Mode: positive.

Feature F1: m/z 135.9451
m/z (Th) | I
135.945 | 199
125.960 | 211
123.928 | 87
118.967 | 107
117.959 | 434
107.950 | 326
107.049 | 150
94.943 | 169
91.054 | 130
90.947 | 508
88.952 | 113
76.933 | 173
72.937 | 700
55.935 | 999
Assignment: Reads as inorganic or metal-containing ion. (p = 0.80). tR 6 s.

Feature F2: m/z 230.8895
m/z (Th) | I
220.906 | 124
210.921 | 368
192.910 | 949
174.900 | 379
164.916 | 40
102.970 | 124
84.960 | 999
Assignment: Reads as inorganic or metal-containing ion. (p = 0.80). tR 7 s.

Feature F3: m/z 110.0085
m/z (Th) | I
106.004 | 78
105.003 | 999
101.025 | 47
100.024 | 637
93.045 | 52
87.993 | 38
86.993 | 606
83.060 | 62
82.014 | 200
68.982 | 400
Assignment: Likely magnesium adduct ion: MgC3H4NO2+. (p = 0.96). tR 12 s.

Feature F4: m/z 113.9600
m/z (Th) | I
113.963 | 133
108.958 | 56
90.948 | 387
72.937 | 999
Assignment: Reads as inorganic or metal-containing ion. (p = 0.80). tR 13 s.

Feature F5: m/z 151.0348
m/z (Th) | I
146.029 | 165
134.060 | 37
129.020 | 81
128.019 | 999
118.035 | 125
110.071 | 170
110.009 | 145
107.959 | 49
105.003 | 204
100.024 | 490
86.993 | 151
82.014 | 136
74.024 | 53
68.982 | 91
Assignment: Likely magnesium adduct ion: MgC5H7N2O2+. (p = 0.79). tR 13 s.

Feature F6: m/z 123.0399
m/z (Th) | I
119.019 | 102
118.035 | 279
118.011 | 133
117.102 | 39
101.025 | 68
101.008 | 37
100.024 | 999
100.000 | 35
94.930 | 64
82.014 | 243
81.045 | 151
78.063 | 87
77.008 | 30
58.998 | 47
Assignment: Likely magnesium adduct ion: MgC4H7N2O+. (p = 0.89). tR 13 s.

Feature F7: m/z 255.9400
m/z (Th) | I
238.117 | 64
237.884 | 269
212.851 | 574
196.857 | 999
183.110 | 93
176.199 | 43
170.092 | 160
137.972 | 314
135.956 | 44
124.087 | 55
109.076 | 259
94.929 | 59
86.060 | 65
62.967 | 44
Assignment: Reads as inorganic or metal-containing ion. (p = 0.80). tR 13 s.

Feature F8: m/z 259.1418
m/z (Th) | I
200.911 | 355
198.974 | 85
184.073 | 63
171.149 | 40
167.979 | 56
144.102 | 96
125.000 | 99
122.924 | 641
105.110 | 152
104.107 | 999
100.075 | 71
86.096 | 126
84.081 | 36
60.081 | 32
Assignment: Fragments with one fitting formula: 144.102 C7H14NO2+, 104.107 C5H14NO+, 86.096 C5H12N+. No confident formula. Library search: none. tR 14 s.

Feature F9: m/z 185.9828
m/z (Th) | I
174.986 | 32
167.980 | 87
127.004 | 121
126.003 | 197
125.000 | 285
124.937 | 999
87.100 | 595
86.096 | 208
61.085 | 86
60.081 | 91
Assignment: Reads as inorganic or metal-containing ion. This scan alone may not settle the call. (p = 0.78). tR 14 s.

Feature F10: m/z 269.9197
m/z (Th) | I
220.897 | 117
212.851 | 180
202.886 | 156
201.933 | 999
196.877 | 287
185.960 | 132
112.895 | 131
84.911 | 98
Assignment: Reads as inorganic or metal-containing ion. (p = 0.80). tR 14 s.

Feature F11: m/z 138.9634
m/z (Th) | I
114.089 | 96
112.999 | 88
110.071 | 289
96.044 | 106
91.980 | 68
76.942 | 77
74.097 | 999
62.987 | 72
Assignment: No confident formula. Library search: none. tR 14 s.

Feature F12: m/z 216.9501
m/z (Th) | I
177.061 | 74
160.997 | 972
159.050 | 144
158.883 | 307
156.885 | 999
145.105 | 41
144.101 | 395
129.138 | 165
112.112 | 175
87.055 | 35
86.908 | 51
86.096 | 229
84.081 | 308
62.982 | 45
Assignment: Reads as inorganic or metal-containing ion. This scan alone may not settle the call. (p = 0.78). tR 15 s.

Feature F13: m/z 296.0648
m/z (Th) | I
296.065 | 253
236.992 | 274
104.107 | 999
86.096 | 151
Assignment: Precursor loses C3H9N to 236.992. Fragment formulas: 236.992 C5H11KO6P+, 104.107 C5H14NO+, 86.096 C5H12N+. Likely Glycero-3-phosphocholine, C[N+](C)(C)CCOP(=O)([O-])OCC(O)CO (C8H20NO6P, [M+K]+). Class: Glycerophospholipids. (p = 0.87). tR 16 s.
Candidates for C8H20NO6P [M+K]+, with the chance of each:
Glycero-3-phosphocholine, C[N+](C)(C)CCOP(=O)([O-])OCC(O)CO 0.87
not listed 0.13

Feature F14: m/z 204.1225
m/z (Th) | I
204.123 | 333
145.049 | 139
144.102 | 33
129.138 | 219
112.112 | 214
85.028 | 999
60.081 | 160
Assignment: Precursor loses C3H9N to 145.049. Main product ions: 145.049 C6H9O4+, 112.112 C7H14N+, 85.028 C4H5O2+, 60.081 C3H10N+. Tentatively Acetylcarnitine, CC(=O)OC(CC(=O)O)C[N+](C)(C)C or a related isomer (C9H18NO4, [M]+). (p = 0.70). tR 17 s.
Candidates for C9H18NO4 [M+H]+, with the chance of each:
Acetylcarnitine, CC(=O)OC(CC(=O)O)C[N+](C)(C)C 0.30
not listed 0.70

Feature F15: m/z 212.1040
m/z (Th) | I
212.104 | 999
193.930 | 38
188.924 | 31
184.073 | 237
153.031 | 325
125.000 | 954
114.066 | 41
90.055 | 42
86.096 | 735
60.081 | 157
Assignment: Precursor loses C2H4 to 184.073, C3H9N to 153.031. Fragments: 125.000 C2H6O4P+, 86.096 C5H12N+. Likely 2-[ethoxy(hydroxy)phosphoryl]oxyethyl-trimethylazanium, CCOP(=O)(O)OCC[N+](C)(C)C (C7H19NO4P, [M]+). (p = 0.79). tR 17 s.
Candidates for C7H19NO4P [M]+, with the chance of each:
2-[ethoxy(hydroxy)phosphoryl]oxyethyl-trimethylazanium, CCOP(=O)(O)OCC[N+](C)(C)C 0.79
not listed 0.21

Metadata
Species: Mus musculus
Instrument: Q Exactive
Preparation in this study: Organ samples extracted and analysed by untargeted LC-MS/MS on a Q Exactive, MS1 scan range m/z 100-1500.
Sample: sex: female; material: brain
Dataset: ABX 3D Mouse Plates 22-28
